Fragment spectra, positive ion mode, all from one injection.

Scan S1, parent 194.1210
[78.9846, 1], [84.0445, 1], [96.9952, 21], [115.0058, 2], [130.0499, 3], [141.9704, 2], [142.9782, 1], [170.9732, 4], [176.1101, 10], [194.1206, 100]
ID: Precursor loses H2O to 176.1101. Eluted at 52 s.

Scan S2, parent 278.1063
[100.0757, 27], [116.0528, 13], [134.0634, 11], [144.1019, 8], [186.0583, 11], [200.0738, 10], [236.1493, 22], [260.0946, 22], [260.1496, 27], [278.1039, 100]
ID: Precursor loses H2O to 260.0946, C6H10O5 to 116.0528. Low-mass fragments fit 144.1019 C7H14NO2+, 100.0757 C5H10NO+. Eluted at 56 s.

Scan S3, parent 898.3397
[83.0493, 27] C5H7O+, [85.0286, 71] C4H5O2+, [97.0285, 52] C5H5O2+, [99.0443, 37] C5H7O2+, [111.0442, 31] C6H7O2+, [113.0598, 27] C6H9O2+, [125.0596, 56] C7H9O2+, [127.0388, 46] C6H7O3+, [187.0601, 100] C8H11O5+, [233.0657, 19] C9H13O7+
ID: Ion formula probably C34H60NO26+. Eluted at 62 s.

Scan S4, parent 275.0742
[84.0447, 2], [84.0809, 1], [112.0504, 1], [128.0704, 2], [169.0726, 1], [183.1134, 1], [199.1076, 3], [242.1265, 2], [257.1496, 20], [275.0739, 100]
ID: Ion formula probably C9H16NaO8+. The call may need more than this one scan. Eluted at 53 s.

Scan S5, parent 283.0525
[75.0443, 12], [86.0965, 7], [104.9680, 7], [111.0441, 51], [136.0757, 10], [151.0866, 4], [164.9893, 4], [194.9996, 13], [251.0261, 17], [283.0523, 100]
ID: Precursor loses CH4O to 251.0261. Low-mass fragments fit 75.0443 C3H7O2+. Eluted at 55 s.

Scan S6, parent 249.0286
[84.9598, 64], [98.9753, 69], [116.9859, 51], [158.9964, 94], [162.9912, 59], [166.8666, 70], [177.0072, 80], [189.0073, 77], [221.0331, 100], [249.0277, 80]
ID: Reads as calcium adduct ion (CaC7H13O7+). Eluted at 49 s.

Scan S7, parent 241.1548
[84.0810, 2] C5H10N+, [112.0870, 3], [128.1069, 2] C7H14NO+, [181.0971, 1] C9H13N2O2+ (loss of C3H8O), [195.1129, 2] C10H15N2O2+ (loss of C2H6O), [196.0965, 3] C10H14NO3+ (loss of C2H7N), [209.0917, 2], [223.1077, 2], [223.1444, 1] C12H19N2O2+ (loss of H2O), [241.1545, 100] precursor
ID: Ion formula probably C12H21N2O3+. Eluted at 63 s.

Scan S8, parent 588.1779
[81.0337, 16] C5H5O+, [85.0285, 37] C4H5O2+, [97.0284, 27] C5H5O2+, [109.0285, 27] C6H5O2+, [127.0389, 100] C6H7O3+, [141.0181, 22] C6H5O4+, [145.0495, 39] C6H9O4+, [169.0494, 52] C8H9O4+, [187.0599, 54] C8H11O5+, [205.0705, 33] C8H13O6+
ID: Ion C21H34NO18+, likely [M+NH4]+ of C21H30O18; structure open. Eluted at 63 s.

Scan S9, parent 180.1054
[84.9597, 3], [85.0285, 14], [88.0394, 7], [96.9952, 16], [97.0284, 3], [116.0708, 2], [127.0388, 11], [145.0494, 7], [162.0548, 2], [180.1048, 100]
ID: Unassigned. Eluted at 50 s.

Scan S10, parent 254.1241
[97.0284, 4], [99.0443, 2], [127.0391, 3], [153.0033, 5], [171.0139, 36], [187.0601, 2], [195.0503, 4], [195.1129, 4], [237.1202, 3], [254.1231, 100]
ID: Not annotated. Eluted at 60 s.

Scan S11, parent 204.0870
[84.0445, 25] C4H6NO+, [85.0285, 44] C4H5O2+, [98.0601, 12] C5H8NO+, [113.0597, 13] C6H9O2+ (loss of C2H5NO3), [114.0913, 15] C6H12NO+ (loss of C2H2O4), [126.0549, 44] C6H8NO2+ (loss of C2H6O3), [138.0549, 100] C7H8NO2+ (loss of CH6O3), [144.0656, 36] C6H10NO3+ (loss of C2H4O2), [168.0655, 17] C8H10NO3+ (loss of 2 H2O), [204.0852, 10] precursor
ID: Tentatively N-acetylglucosamine, CC(=O)NC1C(O)OC(CO)C(O)C1O (C8H15NO6, [M+H-H2O]+). Eluted at 53 s.
Possible structures (probability): N-acetylglucosamine, CC(=O)NC1C(O)OC(CO)C(O)C1O as [M+H-H2O]+ (0.55); N-Acetyl-glucopyranosylamine, CC(=O)NC1OC(CO)C(O)C(O)C1O as [M+H-H2O]+ (0.09); CC1=NC2C(O1)OC(CO)C(O)C2O as [M+H]+ (0.03); not listed (0.33)

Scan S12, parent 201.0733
[83.0493, 13] C5H7O+, [95.0128, 100] C5H3O2+, [123.0077, 20], [127.0390, 21] C6H7O3+ (loss of CH7NaO2), [139.0389, 44], [139.0726, 92] C6H12NaO2+ (loss of CH2O3), [151.0727, 50], [155.0340, 10], [183.0286, 12], [201.0729, 72] precursor
ID: Ion C7H14NaO5+, likely [M+Na]+ of C7H14O5; structure open. A better scan would help confirm this. Eluted at 60 s.

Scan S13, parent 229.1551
[100.0757, 2] C5H10NO+, [114.0549, 2] C5H8NO2+, [124.0759, 1] C7H10NO+, [126.0917, 1] C7H12NO+, [142.0862, 12] C7H12NO2+ (loss of C4H9NO), [165.1026, 1] C9H13N2O+ (loss of C2H8O2), [170.0810, 2] C8H12NO3+ (loss of C3H9N), [183.1127, 3] C9H15N2O2+ (loss of C2H6O), [211.1076, 2], [229.1547, 100] precursor
ID: Ion C11H21N2O3+, likely [M+H]+ of C11H20N2O3; structure open. A better scan would help confirm this. Eluted at 54 s.

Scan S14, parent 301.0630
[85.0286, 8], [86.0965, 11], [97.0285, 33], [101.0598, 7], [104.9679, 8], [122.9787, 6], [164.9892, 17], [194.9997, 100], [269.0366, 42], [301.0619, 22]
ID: Precursor loses CH4O to 269.0366. Low-mass fragments fit 101.0598 C5H9O2+, 97.0285 C5H5O2+, 86.0965 C5H12N+, 85.0286 C4H5O2+. Eluted at 56 s.

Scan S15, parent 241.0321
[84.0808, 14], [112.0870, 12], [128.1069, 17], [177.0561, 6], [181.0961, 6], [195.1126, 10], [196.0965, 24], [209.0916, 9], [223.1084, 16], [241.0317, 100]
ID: Not annotated. Eluted at 61 s.

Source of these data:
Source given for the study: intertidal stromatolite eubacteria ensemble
Instrument: Q Exactive
Material: pool water (dissolved organic matter)
Setting: stromatolite barrage pool
Method: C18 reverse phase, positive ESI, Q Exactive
Site: S10
Data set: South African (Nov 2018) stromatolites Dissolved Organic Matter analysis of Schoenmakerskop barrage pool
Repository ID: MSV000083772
